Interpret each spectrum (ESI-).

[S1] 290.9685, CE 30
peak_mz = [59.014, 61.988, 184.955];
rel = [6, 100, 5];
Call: Ranked ion formulas (unconfirmed): C9H2F3N2O4S-, score 0.99. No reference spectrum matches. Elutes at 22.1 min.

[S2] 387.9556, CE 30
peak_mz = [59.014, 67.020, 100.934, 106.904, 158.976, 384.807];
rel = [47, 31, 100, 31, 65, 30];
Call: Likely inorganic or metal-containing ion. The spectrum may be mixed. Elutes at 22.1 min.

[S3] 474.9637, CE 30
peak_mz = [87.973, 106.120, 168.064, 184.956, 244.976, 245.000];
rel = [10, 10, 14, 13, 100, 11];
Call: Likely inorganic or metal-containing ion. Elutes at 22.1 min.

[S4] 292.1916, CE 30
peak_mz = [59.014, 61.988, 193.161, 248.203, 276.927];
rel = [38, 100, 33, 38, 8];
assignment = ["C2H3O2-", "", "C13H21O- (loss of C4H5NO2)", "C16H26NO- (loss of CO2)", ""]
Call: Tentative composition C17H26NO3-. This ion alone may not settle the call. The spectrum may be mixed. Elutes at 22.1 min.

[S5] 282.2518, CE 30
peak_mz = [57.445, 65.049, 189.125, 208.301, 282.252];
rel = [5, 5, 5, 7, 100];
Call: Tentative composition C18H33O2-. The selected precursor is its M+1 isotope peak. Elutes at 22.1 min.

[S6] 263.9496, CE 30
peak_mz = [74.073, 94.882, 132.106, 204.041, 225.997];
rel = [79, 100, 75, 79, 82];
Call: Likely inorganic or metal-containing ion. A better scan would help confirm this. Elutes at 22.1 min.

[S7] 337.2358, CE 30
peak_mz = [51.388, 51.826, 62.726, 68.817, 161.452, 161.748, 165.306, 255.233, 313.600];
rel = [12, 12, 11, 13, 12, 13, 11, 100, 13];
assignment = ["", "", "", "", "", "", "", "C16H31O2- (loss of C2H3NaO2)", ""]
Call: Tentative composition C18H34NaO4-. This ion alone may not settle the call. Elutes at 22.1 min.

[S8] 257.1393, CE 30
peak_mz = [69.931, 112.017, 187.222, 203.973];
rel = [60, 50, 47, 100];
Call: Tentative composition C13H21O5-. A better scan would help confirm this. The spectrum may be mixed. Elutes at 22.1 min.

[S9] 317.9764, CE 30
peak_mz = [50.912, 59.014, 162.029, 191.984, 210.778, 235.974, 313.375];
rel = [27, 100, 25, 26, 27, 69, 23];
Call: Reads as salt cluster ion (C6H11NO8PNaK-). A better scan would help confirm this. Elutes at 22.2 min.

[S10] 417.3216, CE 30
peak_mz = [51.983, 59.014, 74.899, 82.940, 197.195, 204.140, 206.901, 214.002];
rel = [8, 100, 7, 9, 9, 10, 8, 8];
assignment = ["", "C2H3O2-", "", "", "", "", "", ""]
Call: Tentative composition C23H45O6-. Elutes at 22.2 min.

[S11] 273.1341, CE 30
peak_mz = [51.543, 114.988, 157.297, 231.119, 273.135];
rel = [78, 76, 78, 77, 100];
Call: Tentative composition C13H21O6-. A better scan would help confirm this. Much of the strong signal is not assigned to this ion. Elutes at 22.2 min.

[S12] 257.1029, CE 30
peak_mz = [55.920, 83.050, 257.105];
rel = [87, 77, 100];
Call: Tentative composition C12H17O6-. A better scan would help confirm this. The spectrum may be mixed. Elutes at 22.2 min.

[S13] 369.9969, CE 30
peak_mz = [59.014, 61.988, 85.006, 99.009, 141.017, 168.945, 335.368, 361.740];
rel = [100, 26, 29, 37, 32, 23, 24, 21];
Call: Formula: undetermined. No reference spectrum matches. The spectrum may be mixed. Elutes at 22.2 min.

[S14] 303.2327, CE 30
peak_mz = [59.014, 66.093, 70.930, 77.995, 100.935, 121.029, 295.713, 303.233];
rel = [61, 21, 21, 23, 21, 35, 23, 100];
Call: Composition C20H31O2-; not identified further. A better scan would help confirm this. The spectrum may be mixed. Elutes at 22.2 min.

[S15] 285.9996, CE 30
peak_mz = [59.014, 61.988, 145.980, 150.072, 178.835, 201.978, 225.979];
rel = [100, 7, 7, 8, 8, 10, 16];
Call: Neutral losses: C2H4O2 to 225.979. Ranked ion formulas (unconfirmed): C5H10N3O7P2-, score 0.20; C6H10ClN3O6P-, score 0.18; C7H10Cl2N3O5-, score 0.16. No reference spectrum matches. Elutes at 22.2 min.

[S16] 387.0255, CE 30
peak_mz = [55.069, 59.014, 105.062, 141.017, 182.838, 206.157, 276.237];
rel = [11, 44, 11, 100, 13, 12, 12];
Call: Reads as salt cluster ion (C10H15O10Na4-). A better scan would help confirm this. The spectrum may be mixed. Elutes at 22.2 min.

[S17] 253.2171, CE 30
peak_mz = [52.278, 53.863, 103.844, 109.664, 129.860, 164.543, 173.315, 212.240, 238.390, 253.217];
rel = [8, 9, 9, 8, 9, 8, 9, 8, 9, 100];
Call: Composition C16H29O2-; not identified further. A better scan would help confirm this. Elutes at 22.2 min.

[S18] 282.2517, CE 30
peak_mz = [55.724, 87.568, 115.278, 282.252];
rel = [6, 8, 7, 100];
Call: Tentative composition C18H33O2-. The selected precursor is its M+1 isotope peak. Elutes at 22.2 min.

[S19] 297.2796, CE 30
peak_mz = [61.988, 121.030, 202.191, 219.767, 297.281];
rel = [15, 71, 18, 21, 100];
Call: Tentative composition C19H37O2-. The spectrum may be mixed. Elutes at 22.2 min.

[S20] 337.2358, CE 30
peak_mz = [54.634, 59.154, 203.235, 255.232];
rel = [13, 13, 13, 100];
assignment = ["", "", "", "C16H31O2- (loss of C2H3NaO2)"]
Call: Tentative composition C18H34NaO4-. This ion alone may not settle the call. Elutes at 22.2 min.

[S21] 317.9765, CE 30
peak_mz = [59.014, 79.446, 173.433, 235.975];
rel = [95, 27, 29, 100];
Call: Reads as salt cluster ion (C6H11NO8PNaK-). Elutes at 22.2 min.

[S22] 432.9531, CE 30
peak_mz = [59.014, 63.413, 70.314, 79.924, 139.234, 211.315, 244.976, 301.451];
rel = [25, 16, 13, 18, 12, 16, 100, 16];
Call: Likely inorganic or metal-containing ion. A better scan would help confirm this. Elutes at 22.3 min.

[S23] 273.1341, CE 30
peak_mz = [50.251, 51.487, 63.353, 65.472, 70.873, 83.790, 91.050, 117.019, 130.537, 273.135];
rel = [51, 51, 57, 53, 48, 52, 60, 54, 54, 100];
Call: Tentative composition C13H21O6-. A better scan would help confirm this. Much of the strong signal is not assigned to this ion. Elutes at 22.3 min.

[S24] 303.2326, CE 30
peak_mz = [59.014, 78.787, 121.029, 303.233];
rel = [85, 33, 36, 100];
assignment = ["C2H3O2-", "", "C7H5O2-", "precursor"]
Call: Composition C20H31O2-; not identified further. A better scan would help confirm this. The spectrum may be mixed. Elutes at 22.3 min.

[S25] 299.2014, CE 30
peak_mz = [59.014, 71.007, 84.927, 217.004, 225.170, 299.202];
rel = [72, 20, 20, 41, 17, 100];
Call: Tentative composition C20H27O2-. A better scan would help confirm this. The spectrum may be mixed. Elutes at 22.3 min.

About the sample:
Sample origin: Caenorhabditis elegans
Acquired on: Thermo Orbitrap ID-X Tribrid
Study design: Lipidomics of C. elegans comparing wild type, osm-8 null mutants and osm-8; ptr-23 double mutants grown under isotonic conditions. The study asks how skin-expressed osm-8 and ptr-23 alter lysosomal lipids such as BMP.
Medium: NGM plates with OP50, 51 mM NaCl
Genotype: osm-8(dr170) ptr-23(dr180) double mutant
Time: day 1 adult
Material: whole worms (day 1 adults)
Method: negative mode lipidomics, C18
Study: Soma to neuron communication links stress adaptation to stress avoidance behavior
